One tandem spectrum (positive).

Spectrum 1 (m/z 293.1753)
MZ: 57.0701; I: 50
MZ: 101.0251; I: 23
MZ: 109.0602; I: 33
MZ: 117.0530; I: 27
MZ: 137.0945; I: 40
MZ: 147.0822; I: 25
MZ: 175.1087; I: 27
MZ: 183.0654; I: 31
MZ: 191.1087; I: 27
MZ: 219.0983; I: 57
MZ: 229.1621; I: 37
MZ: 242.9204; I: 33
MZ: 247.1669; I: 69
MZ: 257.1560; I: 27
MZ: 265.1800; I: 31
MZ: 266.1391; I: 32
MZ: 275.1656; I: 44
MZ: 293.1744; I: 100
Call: Tentative composition C17H25O4+. Some main peaks are unassigned, so the spectrum may be mixed. RT = 13.3 min

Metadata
Source: Mus musculus
MS platform: 6545 Q-TOF LC/MS
Study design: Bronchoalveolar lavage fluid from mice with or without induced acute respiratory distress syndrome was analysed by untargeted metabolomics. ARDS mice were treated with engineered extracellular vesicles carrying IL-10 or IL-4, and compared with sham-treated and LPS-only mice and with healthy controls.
Run details: material: bronchoalveolar lavage fluid; latitude and longitude as deposited: 40.00 N, 83.02 W; treatment: sham; health: ARDS (acute respiratory distress syndrome); extract: chloroform-methanol-water (1:3:1)
Study: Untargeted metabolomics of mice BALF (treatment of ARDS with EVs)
